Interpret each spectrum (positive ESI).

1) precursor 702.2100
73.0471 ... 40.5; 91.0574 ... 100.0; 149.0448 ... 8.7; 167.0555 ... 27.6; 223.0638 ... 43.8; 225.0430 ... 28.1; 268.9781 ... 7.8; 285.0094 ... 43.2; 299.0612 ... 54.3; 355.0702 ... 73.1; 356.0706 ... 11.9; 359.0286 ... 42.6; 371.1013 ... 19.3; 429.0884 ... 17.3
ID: Likely siloxane background ion. tR 9.6 min.

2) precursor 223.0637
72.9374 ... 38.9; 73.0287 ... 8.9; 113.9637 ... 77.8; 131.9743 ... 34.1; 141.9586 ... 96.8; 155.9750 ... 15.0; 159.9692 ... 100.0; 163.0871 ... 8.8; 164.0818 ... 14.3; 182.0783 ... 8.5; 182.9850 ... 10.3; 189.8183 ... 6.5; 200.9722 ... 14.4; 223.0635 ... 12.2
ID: Likely inorganic or metal-containing ion. tR 9.6 min.

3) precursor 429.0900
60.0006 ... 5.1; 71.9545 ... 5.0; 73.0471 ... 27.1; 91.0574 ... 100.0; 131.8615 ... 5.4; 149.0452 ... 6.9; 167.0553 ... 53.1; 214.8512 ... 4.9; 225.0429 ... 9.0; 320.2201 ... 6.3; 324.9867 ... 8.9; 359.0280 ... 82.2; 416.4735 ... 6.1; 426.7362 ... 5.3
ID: Likely siloxane background ion. tR 9.6 min.

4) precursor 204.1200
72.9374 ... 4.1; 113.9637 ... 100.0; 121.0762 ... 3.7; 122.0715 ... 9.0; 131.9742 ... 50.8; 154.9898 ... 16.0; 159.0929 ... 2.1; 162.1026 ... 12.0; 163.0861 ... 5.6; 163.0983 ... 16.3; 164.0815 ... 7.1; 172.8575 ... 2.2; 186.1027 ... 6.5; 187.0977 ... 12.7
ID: Unknown. tR 9.6 min.

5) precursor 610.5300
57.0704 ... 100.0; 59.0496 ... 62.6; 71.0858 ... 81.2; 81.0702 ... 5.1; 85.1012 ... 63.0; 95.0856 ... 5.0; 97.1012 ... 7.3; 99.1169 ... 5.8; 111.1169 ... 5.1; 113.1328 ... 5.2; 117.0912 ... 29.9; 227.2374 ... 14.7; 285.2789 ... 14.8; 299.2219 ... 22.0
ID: Ranked ion formulas (unconfirmed): C39H68N3O2+ (score 0.41, explains 86%). Small ions: 117.0912 C6H13O2+, 113.1328 C8H17+, 111.1169 C8H15+, 99.1169 C7H15+, 97.1012 C7H13+, 95.0856 C7H11+, 85.1012 C6H13+, 81.0702 C6H9+, 71.0858 C5H11+, 59.0496 C3H7O+, 57.0704 C4H9+. tR 9.6 min.

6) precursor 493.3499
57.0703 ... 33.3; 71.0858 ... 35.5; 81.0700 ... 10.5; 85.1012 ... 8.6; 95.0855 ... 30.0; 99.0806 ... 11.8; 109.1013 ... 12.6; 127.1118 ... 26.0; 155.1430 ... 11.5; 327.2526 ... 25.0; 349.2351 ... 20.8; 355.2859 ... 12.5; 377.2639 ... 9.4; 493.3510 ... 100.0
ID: Best ion formula, uncertain: C27H50NaO6+. tR 9.6 min.
Peaks: 493.3510 C27H50NaO6+ (precursor); 355.2859 C21H39O4+; 349.2351 C19H34NaO4+; 327.2526 C19H35O4+; 155.1430 C10H19O+; 127.1118 C8H15O+; 109.1013 C8H13+; 99.0806 C6H11O+; 95.0855 C7H11+; 85.1012 C6H13+; 81.0700 C6H9+; 71.0858 C5H11+; 57.0703 C4H9+

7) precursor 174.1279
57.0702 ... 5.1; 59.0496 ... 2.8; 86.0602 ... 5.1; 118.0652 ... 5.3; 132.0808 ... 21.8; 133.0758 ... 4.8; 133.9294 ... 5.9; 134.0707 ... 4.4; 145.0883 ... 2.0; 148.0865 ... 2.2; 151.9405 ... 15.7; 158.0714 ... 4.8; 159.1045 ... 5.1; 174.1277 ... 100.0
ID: [M+H]+ of C12H15N; best candidate, uncertain: 2,2,4-Trimethyl-1,2-dihydroquinoline, CC1=CC(C)(C)Nc2ccccc21. tR 9.6 min.

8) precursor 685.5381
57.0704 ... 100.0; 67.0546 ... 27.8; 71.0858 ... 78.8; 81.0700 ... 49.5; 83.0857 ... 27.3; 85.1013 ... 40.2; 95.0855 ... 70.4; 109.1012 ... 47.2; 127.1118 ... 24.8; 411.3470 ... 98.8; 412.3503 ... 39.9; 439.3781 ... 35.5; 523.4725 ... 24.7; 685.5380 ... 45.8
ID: Ion C41H74NaO6+, likely [M+Na]+ of C41H74O6; structure open. tR 9.6 min.
Peaks: 685.5380 C41H74NaO6+ (precursor); 523.4725 C33H63O4+; 439.3781 C27H51O4+; 411.3470 C25H47O4+; 127.1118 C8H15O+; 109.1012 C8H13+; 95.0855 C7H11+; 85.1013 C6H13+; 83.0857 C6H11+; 81.0700 C6H9+; 71.0858 C5H11+; 67.0546 C5H7+; 57.0704 C4H9+

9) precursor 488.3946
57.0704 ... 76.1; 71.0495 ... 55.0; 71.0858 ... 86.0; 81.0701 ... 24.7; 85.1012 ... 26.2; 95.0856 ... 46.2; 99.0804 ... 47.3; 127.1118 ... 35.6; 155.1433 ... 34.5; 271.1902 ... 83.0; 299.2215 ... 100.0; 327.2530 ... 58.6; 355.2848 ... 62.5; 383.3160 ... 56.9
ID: Best ion formula, uncertain: C27H54NO6+. tR 9.7 min.
Peaks: 383.3160 C23H43O4+; 355.2848 C21H39O4+; 327.2530 C19H35O4+; 299.2215 C17H31O4+; 271.1902 C15H27O4+; 155.1433 C10H19O+; 127.1118 C8H15O+; 99.0804 C6H11O+; 95.0856 C7H11+; 85.1012 C6H13+; 81.0701 C6H9+; 71.0858 C5H11+; 71.0495 C4H7O+; 57.0704 C4H9+

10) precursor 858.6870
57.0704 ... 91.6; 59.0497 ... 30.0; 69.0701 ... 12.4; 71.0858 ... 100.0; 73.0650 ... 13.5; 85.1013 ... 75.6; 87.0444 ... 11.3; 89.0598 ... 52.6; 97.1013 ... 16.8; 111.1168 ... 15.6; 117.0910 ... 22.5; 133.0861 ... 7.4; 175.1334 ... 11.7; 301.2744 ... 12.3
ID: Ion C45H96NO13+, likely [M+NH4]+ of C45H92O13; structure open. tR 9.7 min.
Chance of each structure for C45H92O13 [M+NH4]+: 13% CCCCCCCCCCCCOCCOCCOCCOCCOCCOCCOCCOCCOCCOCCOCCOCCOCCCCCCCCC (in silico); 7% CCCCCCCCCCCCCCCOCC(C)OCC(C)OCC(C)OCC(C)OCC(C)OCC(C)OCCOCCOCCOCCOCCOCCO; 80% other
Peaks: 301.2744 C18H37O3+; 175.1334 C9H19O3+; 117.0910 C6H13O2+; 111.1168 C8H15+; 97.1013 C7H13+; 87.0444 C4H7O2+; 85.1013 C6H13+; 73.0650 C4H9O+; 71.0858 C5H11+; 69.0701 C5H9+; 59.0497 C3H7O+; 57.0704 C4H9+

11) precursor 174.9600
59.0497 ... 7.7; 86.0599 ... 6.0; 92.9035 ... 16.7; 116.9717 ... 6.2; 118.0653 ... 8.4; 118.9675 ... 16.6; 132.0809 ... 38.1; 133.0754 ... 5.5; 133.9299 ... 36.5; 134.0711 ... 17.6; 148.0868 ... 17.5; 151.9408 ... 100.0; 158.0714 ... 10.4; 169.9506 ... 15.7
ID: Not annotated. tR 9.7 min.

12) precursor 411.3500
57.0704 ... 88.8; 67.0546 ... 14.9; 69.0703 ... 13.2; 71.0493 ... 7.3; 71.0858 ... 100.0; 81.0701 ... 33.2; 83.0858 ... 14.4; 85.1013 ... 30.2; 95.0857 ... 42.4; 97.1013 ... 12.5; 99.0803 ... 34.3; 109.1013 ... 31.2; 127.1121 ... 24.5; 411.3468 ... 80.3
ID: Small ions: 127.1121 C8H15O+, 109.1013 C8H13+, 99.0803 C6H11O+, 97.1013 C7H13+, 95.0857 C7H11+, 85.1013 C6H13+, 83.0858 C6H11+, 81.0701 C6H9+, 71.0858 C5H11+, 71.0493 C4H7O+, 69.0703 C5H9+, 67.0546 C5H7+, 57.0704 C4H9+. tR 9.7 min.

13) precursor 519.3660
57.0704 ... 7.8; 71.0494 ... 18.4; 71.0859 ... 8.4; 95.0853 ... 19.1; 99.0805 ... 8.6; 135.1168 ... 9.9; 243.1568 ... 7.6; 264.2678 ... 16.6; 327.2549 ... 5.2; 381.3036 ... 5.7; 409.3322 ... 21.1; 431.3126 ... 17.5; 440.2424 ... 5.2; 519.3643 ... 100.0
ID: Best ion formula, uncertain: C29H52NaO6+. tR 9.7 min.
Peaks: 519.3643 C29H52NaO6+ (precursor); 431.3126 C25H44NaO4+ (C4H8O2 lost); 409.3322 C25H45O4+; 243.1568 C11H24NaO4+; 135.1168 C10H15+; 99.0805 C6H11O+; 95.0853 C7H11+; 71.0859 C5H11+; 71.0494 C4H7O+; 57.0704 C4H9+

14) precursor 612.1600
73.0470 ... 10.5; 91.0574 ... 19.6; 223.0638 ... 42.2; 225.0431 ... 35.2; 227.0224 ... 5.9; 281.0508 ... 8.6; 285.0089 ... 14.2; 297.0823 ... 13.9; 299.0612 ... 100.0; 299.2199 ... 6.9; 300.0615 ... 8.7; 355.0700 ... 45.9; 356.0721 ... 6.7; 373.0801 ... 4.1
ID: Likely siloxane background ion. tR 9.7 min.

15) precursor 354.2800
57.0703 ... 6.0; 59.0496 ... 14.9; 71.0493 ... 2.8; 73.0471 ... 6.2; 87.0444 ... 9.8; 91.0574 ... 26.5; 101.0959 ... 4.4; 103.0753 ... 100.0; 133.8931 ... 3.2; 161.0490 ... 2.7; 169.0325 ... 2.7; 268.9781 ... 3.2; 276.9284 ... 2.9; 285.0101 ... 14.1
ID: Small ions: 103.0753 C5H11O2+, 87.0444 C4H7O2+, 59.0496 C3H7O+, 57.0703 C4H9+. tR 9.7 min.

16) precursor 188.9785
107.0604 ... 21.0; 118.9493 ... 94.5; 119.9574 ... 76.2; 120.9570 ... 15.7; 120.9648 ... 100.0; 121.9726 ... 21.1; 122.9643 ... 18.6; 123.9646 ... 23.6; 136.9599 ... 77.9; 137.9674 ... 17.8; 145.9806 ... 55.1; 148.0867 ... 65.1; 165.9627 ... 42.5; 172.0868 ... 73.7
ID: Likely inorganic or metal-containing ion. A better scan would help confirm this. tR 9.8 min.

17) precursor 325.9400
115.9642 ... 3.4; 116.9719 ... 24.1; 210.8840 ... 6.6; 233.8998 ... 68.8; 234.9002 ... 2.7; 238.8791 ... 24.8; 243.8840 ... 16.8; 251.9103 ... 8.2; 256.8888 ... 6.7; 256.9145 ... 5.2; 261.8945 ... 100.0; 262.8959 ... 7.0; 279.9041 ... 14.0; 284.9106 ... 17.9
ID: Likely inorganic or metal-containing ion. tR 9.8 min.

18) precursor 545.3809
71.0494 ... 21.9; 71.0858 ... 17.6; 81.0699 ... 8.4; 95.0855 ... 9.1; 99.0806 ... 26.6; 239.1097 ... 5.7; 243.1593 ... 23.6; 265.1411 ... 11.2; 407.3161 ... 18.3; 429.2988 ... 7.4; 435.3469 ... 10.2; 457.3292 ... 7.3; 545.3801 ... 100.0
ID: Best ion formula, uncertain: C31H54NaO6+. tR 9.8 min.
Peaks: 545.3801 C31H54NaO6+ (precursor); 457.3292 C27H46NaO4+ (C4H8O2 lost); 435.3469 C27H47O4+; 429.2988 C25H42NaO4+; 407.3161 C25H43O4+; 265.1411 C13H22NaO4+; 243.1593 C13H23O4+; 99.0806 C6H11O+; 95.0855 C7H11+; 81.0699 C6H9+; 71.0858 C5H11+; 71.0494 C4H7O+

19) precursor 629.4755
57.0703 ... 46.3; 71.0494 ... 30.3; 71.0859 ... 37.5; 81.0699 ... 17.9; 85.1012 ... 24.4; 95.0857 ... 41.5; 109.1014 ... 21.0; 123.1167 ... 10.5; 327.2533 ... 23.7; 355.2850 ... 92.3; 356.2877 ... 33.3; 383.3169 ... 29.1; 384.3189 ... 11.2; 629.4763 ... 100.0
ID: Best ion formula, uncertain: C37H66NaO6+. The call may need more than this one scan. tR 9.8 min.
Peaks: 629.4763 C37H66NaO6+ (precursor); 383.3169 C23H43O4+; 355.2850 C21H39O4+; 327.2533 C19H35O4+; 123.1167 C9H15+; 109.1014 C8H13+; 95.0857 C7H11+; 85.1012 C6H13+; 81.0699 C6H9+; 71.0859 C5H11+; 71.0494 C4H7O+; 57.0703 C4H9+

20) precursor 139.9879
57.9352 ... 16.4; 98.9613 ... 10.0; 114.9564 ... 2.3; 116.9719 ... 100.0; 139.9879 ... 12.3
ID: Likely inorganic or metal-containing ion. tR 9.8 min.

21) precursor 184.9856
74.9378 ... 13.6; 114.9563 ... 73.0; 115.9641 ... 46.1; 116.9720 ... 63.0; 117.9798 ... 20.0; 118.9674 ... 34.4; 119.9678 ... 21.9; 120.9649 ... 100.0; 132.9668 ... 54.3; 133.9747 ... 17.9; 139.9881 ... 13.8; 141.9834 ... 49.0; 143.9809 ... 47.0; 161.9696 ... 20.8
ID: Likely inorganic or metal-containing ion. tR 9.8 min.

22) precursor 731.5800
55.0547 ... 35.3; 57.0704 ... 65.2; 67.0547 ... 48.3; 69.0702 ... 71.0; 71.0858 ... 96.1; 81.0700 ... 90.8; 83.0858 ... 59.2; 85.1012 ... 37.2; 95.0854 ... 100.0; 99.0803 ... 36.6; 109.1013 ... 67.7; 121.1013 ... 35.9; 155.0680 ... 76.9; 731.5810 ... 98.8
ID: Best ion formula, uncertain: C43H80NaO7+. tR 9.8 min.
Peaks: 731.5810 C43H80NaO7+ (precursor); 155.0680 C6H12NaO3+; 121.1013 C9H13+; 109.1013 C8H13+; 99.0803 C6H11O+; 95.0854 C7H11+; 85.1012 C6H13+; 83.0858 C6H11+; 81.0700 C6H9+; 71.0858 C5H11+; 69.0702 C5H9+; 67.0547 C5H7+; 57.0704 C4H9+; 55.0547 C4H7+

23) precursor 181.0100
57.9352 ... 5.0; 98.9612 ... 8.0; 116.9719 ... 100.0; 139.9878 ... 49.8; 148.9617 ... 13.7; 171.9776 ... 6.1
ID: Likely inorganic or metal-containing ion. tR 9.9 min.

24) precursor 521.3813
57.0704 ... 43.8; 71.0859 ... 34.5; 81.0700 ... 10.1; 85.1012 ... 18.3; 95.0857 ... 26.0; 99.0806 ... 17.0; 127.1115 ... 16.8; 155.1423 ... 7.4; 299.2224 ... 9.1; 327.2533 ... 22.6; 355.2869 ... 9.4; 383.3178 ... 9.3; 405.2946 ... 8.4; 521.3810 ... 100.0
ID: Best ion formula, uncertain: C29H54NaO6+. tR 9.9 min.
Peaks: 521.3810 C29H54NaO6+ (precursor); 327.2533 C19H35O4+; 299.2224 C17H31O4+; 155.1423 C10H19O+; 127.1115 C8H15O+; 99.0806 C6H11O+; 95.0857 C7H11+; 85.1012 C6H13+; 81.0700 C6H9+; 71.0859 C5H11+; 57.0704 C4H9+

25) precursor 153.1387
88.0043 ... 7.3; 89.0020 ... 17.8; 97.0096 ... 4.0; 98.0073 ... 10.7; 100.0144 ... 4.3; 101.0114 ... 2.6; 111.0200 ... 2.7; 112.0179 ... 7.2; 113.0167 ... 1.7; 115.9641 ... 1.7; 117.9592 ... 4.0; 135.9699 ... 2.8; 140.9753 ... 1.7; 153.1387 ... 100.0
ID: Ion formula C9H17N2+; adduct and structure open. Another ion of the same compound would help confirm this. tR 9.9 min.

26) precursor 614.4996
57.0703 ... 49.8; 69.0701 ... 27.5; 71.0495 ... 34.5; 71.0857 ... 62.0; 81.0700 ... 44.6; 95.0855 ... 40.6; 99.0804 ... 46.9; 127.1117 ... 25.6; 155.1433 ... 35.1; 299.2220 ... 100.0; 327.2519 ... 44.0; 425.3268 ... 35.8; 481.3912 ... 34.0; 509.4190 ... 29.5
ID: Best ion formula, uncertain: C35H68NO7+. tR 9.9 min.
Peaks: 509.4190 C31H57O5+; 481.3912 C32H51NO2+•; 425.3268 C25H45O5+; 327.2519 C19H35O4+; 299.2220 C17H31O4+; 155.1433 C10H19O+; 127.1117 C8H15O+; 99.0804 C6H11O+; 95.0855 C7H11+; 81.0700 C6H9+; 71.0857 C5H11+; 71.0495 C4H7O+; 69.0701 C5H9+; 57.0703 C4H9+

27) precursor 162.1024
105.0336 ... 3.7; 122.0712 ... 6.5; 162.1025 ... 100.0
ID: Ion C9H12N3+, likely [M+H]+ of C9H11N3; structure open. tR 9.9 min.
Peaks: 162.1025 C9H12N3+ (precursor); 122.0712 C6H8N3+ (C3H4 lost)

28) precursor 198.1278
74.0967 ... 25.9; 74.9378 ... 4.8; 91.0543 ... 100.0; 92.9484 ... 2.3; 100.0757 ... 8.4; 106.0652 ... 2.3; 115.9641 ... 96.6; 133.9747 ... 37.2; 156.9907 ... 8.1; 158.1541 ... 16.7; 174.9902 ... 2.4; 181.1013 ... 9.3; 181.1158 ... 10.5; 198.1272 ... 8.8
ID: Ion formula C14H16N+; adduct and structure open. Some main peaks are unassigned, so the spectrum may be mixed. tR 9.9 min.

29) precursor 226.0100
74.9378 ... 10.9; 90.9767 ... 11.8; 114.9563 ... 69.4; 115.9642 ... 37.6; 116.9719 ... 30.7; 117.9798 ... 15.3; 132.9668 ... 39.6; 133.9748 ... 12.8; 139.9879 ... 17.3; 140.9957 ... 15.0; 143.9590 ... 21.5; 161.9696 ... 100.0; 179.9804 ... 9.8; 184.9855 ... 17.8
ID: Likely inorganic or metal-containing ion. tR 9.9 min.

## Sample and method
Source: Escherichia coli
MS platform: Q Exactive
Preparation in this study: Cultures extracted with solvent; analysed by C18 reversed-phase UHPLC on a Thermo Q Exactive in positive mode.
Method: C18 RP-UHPLC positive, Q Exactive
Study: cheese cultures - Jan 2018
Accession: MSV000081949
